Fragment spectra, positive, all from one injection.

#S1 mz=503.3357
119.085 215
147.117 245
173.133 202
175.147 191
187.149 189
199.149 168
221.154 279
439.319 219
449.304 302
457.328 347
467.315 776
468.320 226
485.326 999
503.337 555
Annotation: Likely formula C30H46O6 ([M+H]+, ion C30H47O6+). Elutes at 304 s.
Peak formulas, by exact mass: 503.337 C30H47O6+ precursor; 485.326 C30H45O5+ (loss of H2O); 467.315 C30H43O4+ (loss of 2 H2O); 449.304 C30H41O3+ (loss of 3 H2O); 439.319 C29H43O3+ (loss of CH2O2 + H2O); 221.154 C14H21O2+; 199.149 C15H19+; 187.149 C14H19+; 175.147 C13H19+; 173.133 C13H17+; 147.117 C11H15+; 119.085 C9H11+

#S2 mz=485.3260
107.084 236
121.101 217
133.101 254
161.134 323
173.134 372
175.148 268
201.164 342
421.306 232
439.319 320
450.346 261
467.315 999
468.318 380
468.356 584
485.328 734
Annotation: Likely formula C30H44O5 ([M+H]+, ion C30H45O5+). Elutes at 305 s.
Peak formulas, by exact mass: 485.328 C30H45O5+ precursor; 467.315 C30H43O4+ (loss of H2O); 439.319 C29H43O3+ (loss of CH2O2); 201.164 C15H21+; 175.148 C13H19+; 133.101 C10H13+; 121.101 C9H13+

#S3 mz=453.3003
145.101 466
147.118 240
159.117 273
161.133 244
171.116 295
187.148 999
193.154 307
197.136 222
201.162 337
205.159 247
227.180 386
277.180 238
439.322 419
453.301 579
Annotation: Tentative composition C29H41O4+. Elutes at 307 s.
Peak formulas, by exact mass: 453.301 C29H41O4+ precursor; 277.180 C17H25O3+; 227.180 C17H23+; 205.159 C14H21O+; 187.148 C14H19+; 171.116 C13H15+; 161.133 C12H17+; 159.117 C12H15+; 145.101 C11H13+

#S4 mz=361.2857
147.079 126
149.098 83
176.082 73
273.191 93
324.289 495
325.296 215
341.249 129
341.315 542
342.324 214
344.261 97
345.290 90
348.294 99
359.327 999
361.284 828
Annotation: Tentative composition C22H37N2O2+. This scan alone may not settle the call. Much of the strong signal is not assigned to this ion. Elutes at 308 s.

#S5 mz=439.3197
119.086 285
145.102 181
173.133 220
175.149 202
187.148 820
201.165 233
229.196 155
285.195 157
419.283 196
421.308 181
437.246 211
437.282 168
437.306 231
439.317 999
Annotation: Formula candidates: C29H43O3+ 0.91. Under C29H43O3+: fragment formulas: 421.308 C29H41O2+, 201.165 C15H21+, 187.148 C14H19+, 175.149 C13H19+, 173.133 C13H17+, 145.102 C11H13+, 119.086 C9H11+. Neutral losses: H2O to 421.308. Elutes at 309 s.

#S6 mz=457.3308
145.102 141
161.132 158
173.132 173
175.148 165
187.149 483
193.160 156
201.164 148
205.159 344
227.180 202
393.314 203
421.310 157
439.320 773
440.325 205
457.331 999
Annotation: Likely formula C29H44O4 ([M+H]+, ion C29H45O4+). Elutes at 310 s.
Peak formulas, by exact mass: 457.331 C29H45O4+ precursor; 439.320 C29H43O3+ (loss of H2O); 421.310 C29H41O2+ (loss of 2 H2O); 393.314 C28H41O+ (loss of CH2O2 + H2O); 227.180 C17H23+; 205.159 C14H21O+; 201.164 C15H21+; 193.160 C13H21O+; 187.149 C14H19+; 175.148 C13H19+; 173.132 C13H17+; 161.132 C12H17+; 145.102 C11H13+

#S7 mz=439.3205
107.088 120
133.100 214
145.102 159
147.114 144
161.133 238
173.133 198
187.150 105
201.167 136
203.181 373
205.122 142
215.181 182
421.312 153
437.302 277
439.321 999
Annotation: Composition C29H43O3+; not identified further. Elutes at 311 s.

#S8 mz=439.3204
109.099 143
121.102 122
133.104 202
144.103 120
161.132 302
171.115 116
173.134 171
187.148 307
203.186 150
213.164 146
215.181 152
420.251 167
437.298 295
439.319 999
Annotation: Composition C29H43O3+; not identified further. Elutes at 312 s.

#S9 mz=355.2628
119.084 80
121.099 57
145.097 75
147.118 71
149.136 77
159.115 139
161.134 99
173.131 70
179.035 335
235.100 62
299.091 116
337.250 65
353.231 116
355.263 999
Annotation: Tentative composition C24H35O2+. Elutes at 313 s.

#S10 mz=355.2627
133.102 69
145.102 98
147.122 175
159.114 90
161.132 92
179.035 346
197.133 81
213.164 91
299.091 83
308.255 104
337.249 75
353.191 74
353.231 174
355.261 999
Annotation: Tentative composition C24H35O2+. Elutes at 314 s.

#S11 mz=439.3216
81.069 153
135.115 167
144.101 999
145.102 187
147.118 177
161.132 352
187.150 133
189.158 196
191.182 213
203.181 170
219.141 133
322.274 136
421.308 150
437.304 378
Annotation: Low-mass fragments fit 161.132 C12H17+, 81.069 C6H9+. Elutes at 317 s.

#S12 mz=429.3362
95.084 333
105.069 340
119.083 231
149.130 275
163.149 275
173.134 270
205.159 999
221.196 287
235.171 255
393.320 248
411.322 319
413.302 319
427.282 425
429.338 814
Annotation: Composition C28H45O3+; not identified further. Elutes at 317 s.

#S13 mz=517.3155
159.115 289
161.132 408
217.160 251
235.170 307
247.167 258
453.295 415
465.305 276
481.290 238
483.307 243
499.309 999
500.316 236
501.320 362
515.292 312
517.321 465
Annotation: Composition C30H45O7+; not identified further. Elutes at 318 s.

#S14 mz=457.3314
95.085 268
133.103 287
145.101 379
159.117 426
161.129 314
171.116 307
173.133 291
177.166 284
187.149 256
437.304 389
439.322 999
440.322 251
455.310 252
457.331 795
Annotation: Composition C29H45O4+; not identified further. Elutes at 319 s.

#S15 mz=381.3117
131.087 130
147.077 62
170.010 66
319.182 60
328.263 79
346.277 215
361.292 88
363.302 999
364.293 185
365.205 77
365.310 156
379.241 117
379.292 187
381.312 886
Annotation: Composition C22H41N2O3+; not identified further. This scan alone may not settle the call. Elutes at 319 s.
Peak formulas, by exact mass: 381.312 C22H41N2O3+ precursor; 363.302 C22H39N2O2+ (loss of H2O); 328.263 C22H34NO+ (loss of 2 H2O + NH3)

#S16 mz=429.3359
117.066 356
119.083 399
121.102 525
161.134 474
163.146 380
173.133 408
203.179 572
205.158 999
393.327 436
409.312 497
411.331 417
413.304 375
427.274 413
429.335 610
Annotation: Composition C28H45O3+; not identified further. Elutes at 319 s.

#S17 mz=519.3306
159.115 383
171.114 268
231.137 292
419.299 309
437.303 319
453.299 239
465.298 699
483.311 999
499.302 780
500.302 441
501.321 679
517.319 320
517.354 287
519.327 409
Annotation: Composition C30H47O7+; not identified further. Elutes at 320 s.

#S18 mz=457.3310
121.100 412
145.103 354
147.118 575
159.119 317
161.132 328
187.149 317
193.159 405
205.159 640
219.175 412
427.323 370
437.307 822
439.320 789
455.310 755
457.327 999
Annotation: Neutral losses: H2O to 439.320. Low-mass fragments fit 161.132 C12H17+. Elutes at 321 s.

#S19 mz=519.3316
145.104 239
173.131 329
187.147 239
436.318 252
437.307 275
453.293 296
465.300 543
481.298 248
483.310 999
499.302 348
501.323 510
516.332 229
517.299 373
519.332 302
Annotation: Composition C30H47O7+; not identified further. Elutes at 321 s.

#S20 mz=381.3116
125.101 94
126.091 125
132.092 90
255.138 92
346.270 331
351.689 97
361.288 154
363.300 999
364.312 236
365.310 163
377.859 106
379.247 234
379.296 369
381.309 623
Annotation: Tentative composition C22H41N2O3+. Elutes at 321 s.

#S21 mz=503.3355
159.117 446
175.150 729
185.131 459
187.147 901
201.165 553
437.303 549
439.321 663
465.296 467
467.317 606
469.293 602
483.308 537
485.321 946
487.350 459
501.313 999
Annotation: Tentative composition C30H47O6+. Elutes at 321 s.

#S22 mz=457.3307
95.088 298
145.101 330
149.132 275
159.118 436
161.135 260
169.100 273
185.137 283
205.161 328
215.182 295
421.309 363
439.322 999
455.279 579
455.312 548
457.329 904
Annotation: Composition C29H45O4+; not identified further. Elutes at 322 s.

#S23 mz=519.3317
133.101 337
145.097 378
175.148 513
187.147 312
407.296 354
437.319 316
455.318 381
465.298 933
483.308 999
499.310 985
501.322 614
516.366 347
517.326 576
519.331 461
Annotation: Composition C30H47O7+; not identified further. Elutes at 322 s.

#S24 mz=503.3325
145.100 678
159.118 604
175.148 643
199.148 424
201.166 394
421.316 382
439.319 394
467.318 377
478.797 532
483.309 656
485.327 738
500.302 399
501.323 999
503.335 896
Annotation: Tentative composition C28H48NaO6+. This scan alone may not settle the call. Elutes at 322 s.

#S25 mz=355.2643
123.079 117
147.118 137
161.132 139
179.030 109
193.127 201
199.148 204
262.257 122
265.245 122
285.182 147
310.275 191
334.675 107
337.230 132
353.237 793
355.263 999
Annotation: Tentative composition C24H35O2+. This scan alone may not settle the call. Elutes at 322 s.

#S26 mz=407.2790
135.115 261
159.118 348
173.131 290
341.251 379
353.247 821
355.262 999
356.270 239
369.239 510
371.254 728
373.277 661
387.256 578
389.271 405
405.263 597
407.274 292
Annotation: Likely formula C24H38O5 ([M+H]+, ion C24H39O5+). Elutes at 323 s.

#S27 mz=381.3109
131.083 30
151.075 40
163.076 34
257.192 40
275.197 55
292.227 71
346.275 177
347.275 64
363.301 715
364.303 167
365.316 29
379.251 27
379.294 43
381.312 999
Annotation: Tentative composition C22H41N2O3+. Elutes at 324 s.
Peak formulas, by exact mass: 381.312 C22H41N2O3+ precursor; 363.301 C22H39N2O2+ (loss of H2O); 346.275 C22H36NO2+ (loss of H2O + NH3); 292.227 C18H30NO2+ (loss of C4H11NO); 163.076 C10H11O2+; 151.075 C9H11O2+

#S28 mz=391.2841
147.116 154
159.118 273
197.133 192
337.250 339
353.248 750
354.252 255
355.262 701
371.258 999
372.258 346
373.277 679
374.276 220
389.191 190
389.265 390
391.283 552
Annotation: Composition C24H39O4+; not identified further. This scan alone may not settle the call. Elutes at 324 s.

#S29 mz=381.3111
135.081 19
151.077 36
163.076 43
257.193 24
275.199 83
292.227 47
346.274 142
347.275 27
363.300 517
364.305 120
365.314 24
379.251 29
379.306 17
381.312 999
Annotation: Tentative composition C22H41N2O3+. Elutes at 325 s.
Peak formulas, by exact mass: 381.312 C22H41N2O3+ precursor; 363.300 C22H39N2O2+ (loss of H2O); 346.274 C22H36NO2+ (loss of H2O + NH3); 292.227 C18H30NO2+ (loss of C4H11NO); 163.076 C10H11O2+

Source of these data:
Source: Mus musculus
Mass spectrometer: maXis
Time: 4 months
Strain: FVB
Antibiotics: none
Method: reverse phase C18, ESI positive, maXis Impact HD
Health: no IgA
Material: feces
Treatment: normal chow diet
Extract: ethanol-water (9:1)
Project: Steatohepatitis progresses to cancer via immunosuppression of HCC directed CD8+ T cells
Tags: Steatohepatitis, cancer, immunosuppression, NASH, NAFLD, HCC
